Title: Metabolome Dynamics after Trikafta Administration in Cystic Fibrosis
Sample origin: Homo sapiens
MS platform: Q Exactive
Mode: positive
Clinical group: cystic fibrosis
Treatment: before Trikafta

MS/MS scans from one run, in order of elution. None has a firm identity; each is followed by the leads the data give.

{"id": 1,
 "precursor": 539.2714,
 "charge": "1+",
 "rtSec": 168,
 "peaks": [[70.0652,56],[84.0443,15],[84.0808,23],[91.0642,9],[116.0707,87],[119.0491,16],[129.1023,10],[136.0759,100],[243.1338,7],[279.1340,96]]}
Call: Low-mass fragments fit 136.0759 C8H10NO+, 129.1023 C6H13N2O+, 116.0707 C5H10NO2+, 84.0808 C5H10N+, 84.0443 C4H6NO+, 70.0652 C4H8N+. Often a marker: 136.0759 (tyrosine immonium), 84.0808 (lysine or pipecolate immonium), 70.0652 (proline immonium); isomers are possible. Formula candidates: C25H39N4O9+ 0.14. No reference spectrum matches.

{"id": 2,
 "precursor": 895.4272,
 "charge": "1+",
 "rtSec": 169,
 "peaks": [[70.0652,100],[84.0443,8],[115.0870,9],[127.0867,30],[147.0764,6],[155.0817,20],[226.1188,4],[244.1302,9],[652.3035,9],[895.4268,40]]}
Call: Ion formula probably C37H59N12O14+. Estimated probability 0.62.
Peaks: 70.0652: C4H8N+; 84.0443: C4H6NO+; 115.0870: C5H11N2O+; 127.0867: C6H11N2O+; 147.0764: C5H11N2O3+; 155.0817: C7H11N2O2+; 226.1188: C10H16N3O3+; 895.4268: C37H59N12O14+ precursor

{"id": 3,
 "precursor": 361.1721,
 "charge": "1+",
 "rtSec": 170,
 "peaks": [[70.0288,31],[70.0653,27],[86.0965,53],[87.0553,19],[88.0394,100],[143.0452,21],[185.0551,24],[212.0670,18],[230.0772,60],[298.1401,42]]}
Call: Tentatively Asp-Asn-Ile, CCC(C)C(NC(=O)C(CC(N)=O)NC(=O)C(N)CC(=O)O)C(=O)O or a related isomer (C14H24N4O7, [M+H]+). Estimated probability 0.52.
Peaks: 70.0288: C3H4NO+; 70.0653: C4H8N+; 86.0965: C5H12N+; 87.0553: C3H7N2O+; 88.0394: C3H6NO2+; 143.0452: C5H7N2O3+; 185.0551: C7H9N2O4+; 212.0670: C8H10N3O4+; 230.0772: C8H12N3O5+; 298.1401: C13H20N3O5+
Chance of each structure for C14H24N4O7 [M+H]+: Asp-Asn-Ile, CCC(C)C(NC(=O)C(CC(N)=O)NC(=O)C(N)CC(=O)O)C(=O)O 0.41; Asn-Asp-Ile, CCC(C)C(NC(=O)C(CC(=O)O)NC(=O)C(N)CC(N)=O)C(=O)O 0.03; Asp-Asn-Leu, CC(C)CC(NC(=O)C(CC(N)=O)NC(=O)C(N)CC(=O)O)C(=O)O 0.03; something else 0.53

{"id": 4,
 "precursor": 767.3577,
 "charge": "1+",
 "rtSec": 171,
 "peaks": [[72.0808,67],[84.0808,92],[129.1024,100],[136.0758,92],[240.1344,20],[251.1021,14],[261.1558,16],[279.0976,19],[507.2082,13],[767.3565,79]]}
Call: Low-mass fragments fit 136.0758 C8H10NO+, 129.1024 C6H13N2O+, 84.0808 C5H10N+, 72.0808 C4H10N+. Often a marker: 136.0758 (tyrosine immonium), 84.0808 (lysine or pipecolate immonium); isomers are possible. No formula scored well. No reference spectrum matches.

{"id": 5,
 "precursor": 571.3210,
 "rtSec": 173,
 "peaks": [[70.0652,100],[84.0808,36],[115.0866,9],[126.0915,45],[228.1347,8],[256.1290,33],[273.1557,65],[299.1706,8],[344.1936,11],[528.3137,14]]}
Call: C24H43N8O8+; most likely C24H42N8O8 as [M+H]+. No structure assigned. Class: Polypeptides. Estimated probability 0.90.
Peaks: 70.0652: C4H8N+; 84.0808: C5H10N+; 115.0866: C5H11N2O+; 126.0915: C7H12NO+; 228.1347: C10H18N3O3+; 256.1290: C11H18N3O4+; 273.1557: C11H21N4O4+; 344.1936: C14H26N5O5+; 528.3137: C23H42N7O7+
Chance of each structure for C24H42N8O8 [M+H]+: CC(=O)NCCCCC(NC(=O)CN)C(=O)NC(C)C(=O)N1CCCC1C(=O)NC(CCCNC(N)=O)C(=O)O (in silico) 0.15; something else 0.85

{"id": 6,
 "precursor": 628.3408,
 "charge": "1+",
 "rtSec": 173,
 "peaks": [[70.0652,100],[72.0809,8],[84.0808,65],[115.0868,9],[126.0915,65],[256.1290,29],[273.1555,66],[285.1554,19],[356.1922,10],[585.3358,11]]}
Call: Ion formula probably C26H46N9O9+. Estimated probability 0.53.
Peaks: 70.0652: C4H8N+; 72.0809: C4H10N+; 84.0808: C5H10N+; 115.0868: C5H11N2O+; 126.0915: C7H12NO+; 256.1290: C11H18N3O4+; 273.1555: C11H21N4O4+; 585.3358: C25H45N8O8+

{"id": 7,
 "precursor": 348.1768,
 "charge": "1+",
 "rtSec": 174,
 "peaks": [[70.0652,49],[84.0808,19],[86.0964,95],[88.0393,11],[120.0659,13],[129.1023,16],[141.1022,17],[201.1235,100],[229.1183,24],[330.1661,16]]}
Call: Tentatively Ile-Asp-Thr, CCC(C)C(N)C(=O)NC(CC(=O)O)C(=O)NC(C(=O)O)C(C)O or a related isomer (C14H25N3O7, [M+H]+). Class: Polypeptides. Estimated probability 0.51.
Peaks: 70.0652: C4H8N+; 84.0808: C5H10N+; 86.0964: C5H12N+; 88.0393: C3H6NO2+; 120.0659: C4H10NO3+; 129.1023: C6H13N2O+; 141.1022: C7H13N2O+; 201.1235: C9H17N2O3+; 229.1183: C10H17N2O4+; 330.1661: C14H24N3O6+
Chance of each structure for C14H25N3O7 [M+H]+: Ile-Asp-Thr, CCC(C)C(N)C(=O)NC(CC(=O)O)C(=O)NC(C(=O)O)C(C)O 0.35; Leu-Asp-Thr, CC(C)CC(N)C(=O)NC(CC(=O)O)C(=O)NC(C(=O)O)C(C)O 0.05; something else 0.60

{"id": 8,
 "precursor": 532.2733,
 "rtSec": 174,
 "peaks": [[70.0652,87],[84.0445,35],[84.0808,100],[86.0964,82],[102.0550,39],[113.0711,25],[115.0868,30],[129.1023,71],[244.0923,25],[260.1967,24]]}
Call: C21H38N7O9+; most likely C21H37N7O9 as [M+H]+. No structure assigned. Class: Polypeptides. A better scan would help confirm this. Estimated probability 0.92.
Peaks: 70.0652: C4H8N+; 84.0445: C4H6NO+; 84.0808: C5H10N+; 86.0964: C5H12N+; 102.0550: C4H8NO2+; 113.0711: C5H9N2O+; 115.0868: C5H11N2O+; 129.1023: C6H13N2O+; 244.0923: C9H14N3O5+; 260.1967: C12H26N3O3+
